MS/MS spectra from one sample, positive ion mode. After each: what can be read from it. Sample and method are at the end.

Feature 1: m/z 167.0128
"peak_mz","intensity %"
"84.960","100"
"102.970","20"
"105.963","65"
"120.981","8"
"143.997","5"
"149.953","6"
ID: Likely inorganic or metal-containing ion. Estimated probability 0.80. It comes off at 0.6 min.

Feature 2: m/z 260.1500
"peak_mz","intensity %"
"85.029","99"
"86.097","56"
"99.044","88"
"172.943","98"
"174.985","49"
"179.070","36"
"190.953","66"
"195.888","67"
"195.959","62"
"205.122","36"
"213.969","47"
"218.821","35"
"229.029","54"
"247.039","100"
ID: By mass alone: 86.097 C5H12N+, 85.029 C4H5O2+. Often a marker: 86.097 (leucine or isoleucine immonium); isomers are possible. It comes off at 0.7 min.

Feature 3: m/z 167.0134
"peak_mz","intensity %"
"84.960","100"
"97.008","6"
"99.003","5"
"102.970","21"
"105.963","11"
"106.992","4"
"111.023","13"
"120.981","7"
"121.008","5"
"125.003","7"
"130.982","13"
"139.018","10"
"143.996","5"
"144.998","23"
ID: Likely inorganic or metal-containing ion. A better scan would help confirm this. Estimated probability 0.76. It comes off at 0.8 min.

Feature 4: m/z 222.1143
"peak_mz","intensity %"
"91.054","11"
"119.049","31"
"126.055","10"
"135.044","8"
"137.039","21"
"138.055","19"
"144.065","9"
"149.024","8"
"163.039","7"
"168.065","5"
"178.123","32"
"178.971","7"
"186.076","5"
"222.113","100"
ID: Ion C12H16NO3+, likely [M+H]+ of C12H15NO3; structure open. Estimated probability 0.87. It comes off at 0.8 min.
Peak assignments: 91.054 C7H7+ (loss of C5H9NO3) | 119.049 C8H7O+ (loss of C4H9NO2) | 126.055 C6H8NO2+ (loss of C6H8O) | 135.044 C8H7O2+ (loss of C4H9NO) | 138.055 C7H8NO2+ (loss of C5H8O) | 144.065 C6H10NO3+ (loss of C6H6) | 149.024 C8H5O3+ (loss of C4H11N) | 163.039 C9H7O3+ (loss of C3H9N) | 168.065 C8H10NO3+ (loss of C4H6) | 178.123 C11H16NO+ (loss of CO2) | 222.113 C12H16NO3+ (precursor)

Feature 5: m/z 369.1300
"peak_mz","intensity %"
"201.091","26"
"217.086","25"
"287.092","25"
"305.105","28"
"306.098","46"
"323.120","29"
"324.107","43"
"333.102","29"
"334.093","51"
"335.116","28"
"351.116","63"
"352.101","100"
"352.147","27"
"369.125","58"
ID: Precursor loses H2O + NH3 to 334.093. It comes off at 0.7 min.

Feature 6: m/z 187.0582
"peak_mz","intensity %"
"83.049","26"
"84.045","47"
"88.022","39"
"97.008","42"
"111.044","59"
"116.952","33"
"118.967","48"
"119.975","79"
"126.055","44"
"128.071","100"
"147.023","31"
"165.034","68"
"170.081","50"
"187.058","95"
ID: Ion formula probably C6H12NaO5+. The call may need more than this one scan. Much of the strong signal is not assigned to this ion. It comes off at 0.8 min.

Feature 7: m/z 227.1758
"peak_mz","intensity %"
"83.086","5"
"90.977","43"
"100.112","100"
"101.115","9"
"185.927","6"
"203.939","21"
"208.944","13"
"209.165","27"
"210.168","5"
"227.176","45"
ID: Ion C12H23N2O2+, likely [M+H]+ of C12H22N2O2; structure open. A better scan would help confirm this. Estimated probability 0.75. It comes off at 0.5 min.
Peak assignments: 83.086 C6H11+ (loss of C6H12N2O2) | 100.112 C6H14N+ (loss of C6H9NO2) | 209.165 C12H21N2O+ (loss of H2O) | 227.176 C12H23N2O2+ (precursor)

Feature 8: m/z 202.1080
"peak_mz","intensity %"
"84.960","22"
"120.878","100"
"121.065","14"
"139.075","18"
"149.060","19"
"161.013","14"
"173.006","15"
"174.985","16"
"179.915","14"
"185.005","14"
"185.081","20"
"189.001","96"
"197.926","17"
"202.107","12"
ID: Ion formula probably C9H16NO4+. Much of the strong signal is not assigned to this ion. It comes off at 0.7 min.

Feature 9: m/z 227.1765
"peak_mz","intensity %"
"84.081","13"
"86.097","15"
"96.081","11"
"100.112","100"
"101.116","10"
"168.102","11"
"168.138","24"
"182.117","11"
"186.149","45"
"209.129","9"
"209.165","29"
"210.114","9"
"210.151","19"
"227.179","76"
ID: Precursor loses NH3 to 210.151. Tentative formulas, best first: C12H23N2O2+, score 0.70. Under C12H23N2O2+: fragment formulas: 209.165 C12H21N2O+, 186.149 C10H20NO2+, 168.138 C10H18NO+, 168.102 C9H14NO2+, 100.112 C6H14N+, 96.081 C6H10N+, 86.097 C5H12N+, 84.081 C5H10N+. It comes off at 0.6 min.

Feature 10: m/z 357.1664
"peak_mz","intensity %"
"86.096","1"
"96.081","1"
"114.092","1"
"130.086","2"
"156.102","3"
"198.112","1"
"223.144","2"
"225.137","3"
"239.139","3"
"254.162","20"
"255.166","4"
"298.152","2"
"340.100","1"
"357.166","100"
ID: By mass alone: 156.102 C8H14NO2+, 114.092 C6H12NO+, 96.081 C6H10N+, 86.096 C5H12N+. Tentative formulas, best first: C16H25N2O7+, score 0.35. It comes off at 0.7 min.

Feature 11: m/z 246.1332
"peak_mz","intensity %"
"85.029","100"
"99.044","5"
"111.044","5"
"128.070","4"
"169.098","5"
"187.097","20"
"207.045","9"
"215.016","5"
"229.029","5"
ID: By mass alone: 85.029 C4H5O2+. Tentative formulas, best first: C11H20NO5+, score 0.38. It comes off at 0.8 min.

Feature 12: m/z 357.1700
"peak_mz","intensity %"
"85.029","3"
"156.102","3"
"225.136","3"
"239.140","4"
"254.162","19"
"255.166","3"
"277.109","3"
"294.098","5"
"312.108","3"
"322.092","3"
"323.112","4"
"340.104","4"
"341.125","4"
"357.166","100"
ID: By mass alone: 156.102 C8H14NO2+, 85.029 C4H5O2+. It comes off at 0.7 min.

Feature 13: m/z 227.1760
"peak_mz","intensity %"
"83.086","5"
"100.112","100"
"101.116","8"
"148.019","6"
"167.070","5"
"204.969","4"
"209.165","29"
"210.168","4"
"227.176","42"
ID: [M+H]+ of C12H22N2O2; best candidate, uncertain: 1,8-diazacyclotetradecane-2,7-dione, O=C1CCCCC(=O)NCCCCCCN1. A better scan would help confirm this. Estimated probability 0.59. It comes off at 0.7 min.
Peak assignments: 83.086 C6H11+ (loss of C6H12N2O2) | 100.112 C6H14N+ (loss of C6H9NO2) | 209.165 C12H21N2O+ (loss of H2O) | 227.176 C12H23N2O2+ (precursor)
Possible structures for C12H22N2O2 [M+H]+ (probability): 1,8-diazacyclotetradecane-2,7-dione, O=C1CCCCC(=O)NCCCCCCN1, p=59% | other, p=41%

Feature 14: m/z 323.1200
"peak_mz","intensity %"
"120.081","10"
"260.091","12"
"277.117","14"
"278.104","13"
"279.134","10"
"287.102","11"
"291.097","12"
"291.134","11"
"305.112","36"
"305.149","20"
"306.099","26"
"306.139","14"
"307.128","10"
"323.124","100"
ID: By mass alone: 120.081 C8H10N+. Often a marker: 120.081 (phenylalanine immonium); isomers are possible. It comes off at 0.7 min.

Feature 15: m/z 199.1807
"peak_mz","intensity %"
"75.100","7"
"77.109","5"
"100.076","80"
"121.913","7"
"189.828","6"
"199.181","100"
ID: Ion C11H23N2O+, likely [M+H]+ of C11H22N2O; structure open. Estimated probability 0.89. It comes off at 0.4 min.
Peak assignments: 100.076 C5H10NO+ (loss of C6H13N) | 199.181 C11H23N2O+ (precursor)

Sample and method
Source given for the study: environmental samples
Acquired on: Q Exactive
Study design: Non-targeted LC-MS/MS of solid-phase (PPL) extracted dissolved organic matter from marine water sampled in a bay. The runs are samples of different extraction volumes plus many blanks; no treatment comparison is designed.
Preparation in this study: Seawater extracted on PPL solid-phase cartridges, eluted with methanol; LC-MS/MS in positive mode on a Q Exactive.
Extract: PPL solid-phase extraction
Method: positive mode
Material: seawater dissolved organic matter
Study: Marine DOM Hawaii K-Bay Survey
